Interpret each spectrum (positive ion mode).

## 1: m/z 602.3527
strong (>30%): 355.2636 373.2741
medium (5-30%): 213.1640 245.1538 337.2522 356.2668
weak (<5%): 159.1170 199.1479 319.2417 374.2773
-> Composition C30H52NO11+; not identified further. Much of the strong signal is not assigned to this ion. Retention 3.9 min.

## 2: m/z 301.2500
strong (>30%): 81.0701 [C6H9+] 85.0286 95.0856 [C7H11+] 135.1169 [C10H15+ (loss of C11H18O)] 187.1483 [C14H19+ (loss of C7H14O)] 283.2418 [C21H31+ (loss of H2O)] 301.2515 [C21H33O+ precursor]
medium (5-30%): 121.1012 [C9H13+ (loss of C12H20O)] 175.1483 [C13H19+ (loss of C8H14O)] 189.1640 [C14H21+ (loss of C7H12O)]
-> Tentative composition C21H33O+. (p = 0.80). Retention 3.9 min.

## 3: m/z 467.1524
strong (>30%): 255.2108 291.1201 [C14H20NaO5+ (loss of C6H8O6)]
medium (5-30%): 215.1797 [C16H23+] 273.2211 292.1234
weak (<5%): 135.1168 159.1170 173.1327 199.1482 [C15H19+] 467.1511 [C20H28NaO11+ precursor]
-> Ion C20H28NaO11+, likely [M+Na]+ of C20H28O11; structure open. (p = 0.86). Retention 3.9 min.
Structure candidates for C20H28O11 [M+Na]+, most likely first: 16% CC12CCC(C(=O)OC3OC(C(=O)O)C(O)C(O)C3O)C(CCC(=O)O)C1CCC2=O | 84% not listed

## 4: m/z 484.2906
strong (>30%): 255.2108 [C19H27+] 273.2212 [C19H29O+]
medium (5-30%): 141.0183 [C6H5O4+] 145.1013 [C11H13+] 159.1170 [C12H15+] 173.1327 [C13H17+] 199.1482 [C15H19+] 215.1797 [C16H23+] 256.2141 291.2316 [C19H31O2+ (loss of C6H11NO6)]
-> Likely Androsterone glucuronide, CC12CCC3C(CCC4CC(OC5OC(C(=O)O)C(O)C(O)C5O)CCC43C)C1CCC2=O or a close isomer (C25H38O8, [M+NH4]+). Class: Steroids and steroid derivatives. (p = 0.75). Retention 3.9 min.
Structure candidates for C25H38O8 [M+NH4]+, most likely first: 75% Androsterone glucuronide, CC12CCC3C(CCC4CC(OC5OC(C(=O)O)C(O)C(O)C5O)CCC43C)C1CCC2=O | 5% 5alpha-dihydrotestosterone 17-O-(beta-glucuronate), CC12CCC(=O)CC1CCC1C2CCC2(C)C(OC3OC(C(=O)O)C(O)C(O)C3O)CCC12 | 20% not listed

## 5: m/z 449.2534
strong (>30%): 255.2109 [C19H27+ (loss of C6H10O7)]
medium (5-30%): 81.0701 [C6H9+] 109.1013 [C8H13+] 145.1013 [C11H13+] 147.1169 [C11H15+] 159.1170 [C12H15+] 161.1327 [C12H17+] 173.1327 [C13H17+] 256.2146 273.2210 [C19H29O+ (loss of C6H8O6)]
-> [M+H-H2O]+ of C25H38O8; a weak lead is Androsterone glucuronide, CC12CCC3C(CCC4CC(OC5OC(C(=O)O)C(O)C(O)C5O)CCC43C)C1CCC2=O or something close to it. Class: Steroids and steroid derivatives. A better scan would help confirm this. (p = 0.54). Retention 3.9 min.
Structure candidates for C25H38O8 [M+H-H2O]+, most likely first: 54% Androsterone glucuronide, CC12CCC3C(CCC4CC(OC5OC(C(=O)O)C(O)C(O)C5O)CCC43C)C1CCC2=O | 5% CC12CCC3C(CCC4CC(OC(=O)C(O)C(O)C(O)C(O)C=O)CCC43C)C1CCC2=O | 4% 5alpha-dihydrotestosterone 17-O-(beta-glucuronate), CC12CCC(=O)CC1CCC1C2CCC2(C)C(OC3OC(C(=O)O)C(O)C(O)C3O)CCC12 | 37% not listed

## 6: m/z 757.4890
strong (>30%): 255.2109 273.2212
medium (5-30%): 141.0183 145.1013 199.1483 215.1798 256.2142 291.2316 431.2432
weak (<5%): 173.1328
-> Ranked ion formulas (unconfirmed): C44H69O10+ (92% of fragment height). The first would be C44H68O10 as [M+H]+. If C44H69O10+: peaks explained: 431.2432 C25H35O6+, 291.2316 C19H31O2+, 273.2212 C19H29O+, 255.2109 C19H27+, 215.1798 C16H23+, 199.1483 C15H19+, 173.1328 C13H17+, 145.1013 C11H13+, 141.0183 C6H5O4+. Retention 3.9 min.

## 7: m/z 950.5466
strong (>30%): 255.2108 [C19H27+] 273.2212 [C19H29O+] 291.2316 [C19H31O2+]
medium (5-30%): 141.0183 [C6H5O4+] 145.1013 [C11H13+] 215.1798 [C16H23+] 256.2141 274.2245 431.2432 [C25H35O6+] 484.2909 [C25H42NO8+]
-> [2M+NH4]+ of C25H38O8; a weak lead is Androsterone glucuronide, CC12CCC3C(CCC4CC(OC5OC(C(=O)O)C(O)C(O)C5O)CCC43C)C1CCC2=O or something close to it. Class: Steroids and steroid derivatives. This ion alone may not settle the call. (p = 0.70). Retention 3.9 min.

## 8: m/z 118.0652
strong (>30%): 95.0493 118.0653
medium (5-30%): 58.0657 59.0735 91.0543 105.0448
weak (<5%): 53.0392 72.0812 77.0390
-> Composition C8H8N+; not identified further. Retention 3.9 min.

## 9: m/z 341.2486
strong (>30%): 85.0286 [C4H5O2+] 341.2498 [C23H33O2+ precursor]
medium (5-30%): 60.0813 77.0059 81.0701 [C6H9+] 94.0323 161.1327 [C12H17+ (loss of C11H16O2)] 179.1432 [C12H19O+ (loss of C11H14O)] 182.1178 281.1747
-> Tentative composition C23H33O2+. (p = 0.74). Retention 3.9 min.

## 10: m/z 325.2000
strong (>30%): 81.0701 [C6H9+] 85.0286 [C4H5O2+] 95.0856 [C7H11+] 130.0500 147.0765 289.1797 [C18H25O3+ (loss of 2 H2O)]
medium (5-30%): 129.0657 161.1327 [C12H17+ (loss of C6H12O5)] 179.1432 [C12H19O+ (loss of C6H10O4)] 271.1694 [C18H23O2+ (loss of 3 H2O)]
-> Composition C18H29O5+; not identified further. (p = 0.99). Retention 3.9 min.

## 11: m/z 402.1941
strong (>30%): 69.0703 [C5H9+] 87.0442 [C4H7O2+] 109.1013 [C8H13+] 115.0391 [C5H7O3+] 122.0271 [C3H8NO2S+] 164.0378 [C5H10NO3S+] 221.1540 [C14H21O2+ (loss of C5H11NO4S)] 239.1640 [C14H23O3+ (loss of C5H9NO3S)]
medium (5-30%): 67.0547 [C5H7+] 113.0598 [C6H9O2+]
-> Ion C19H32NO6S+, likely [M+H]+ of C19H31NO6S; structure open. Class: Carboxylic acids and derivatives. (p = 0.77). Retention 4.0 min.

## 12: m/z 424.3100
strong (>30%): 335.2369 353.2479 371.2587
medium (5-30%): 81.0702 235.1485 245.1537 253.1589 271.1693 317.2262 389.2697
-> Low-mass fragments fit 81.0702 C6H9+. Retention 4.0 min.

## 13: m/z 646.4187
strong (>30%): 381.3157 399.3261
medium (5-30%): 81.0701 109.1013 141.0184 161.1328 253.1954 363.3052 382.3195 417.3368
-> Ion C33H60NO11+, likely [M+NH4]+ of C33H56O11; structure open. Retention 4.0 min.

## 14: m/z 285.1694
strong (>30%): 107.0856 [C8H11+ (loss of C7H14O5)] 109.1013 [C8H13+ (loss of C7H12O5)] 133.1013 [C10H13+ (loss of C5H12O5)] 151.1120 [C10H15O+ (loss of C5H10O4)] 169.1225 [C10H17O2+ (loss of C5H8O3)]
medium (5-30%): 71.0495 [C4H7O+] 81.0701 [C6H9+] 85.0286 [C4H5O2+] 99.0442 [C5H7O2+ (loss of C10H18O3)] 105.0700 [C8H9+ (loss of C7H16O5)]
-> Tentative composition C15H25O5+. (p = 0.59). Retention 4.0 min.

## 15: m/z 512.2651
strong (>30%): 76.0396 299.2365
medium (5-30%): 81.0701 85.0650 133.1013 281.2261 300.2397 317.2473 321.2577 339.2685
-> Ranked ion formulas (unconfirmed): C29H38NO7+ (94% of fragment height). If C29H38NO7+: fragments: 339.2685 C24H35O+, 321.2577 C24H33+, 317.2473 C21H33O2+, 299.2365 C21H31O+, 281.2261 C21H29+, 133.1013 C10H13+, 85.0650 C5H9O+, 81.0701 C6H9+, 76.0396 C2H6NO2+. Retention 4.0 min.

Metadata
Organism: Homo sapiens
Instrument: Q Exactive
Sample: clinical group: healthy; material: urine; method: C18 positive ESI, Q Exactive; extract: methanol
Title: Amerindians UrbanizationGradient
Tags: feces, urine, skin, urban
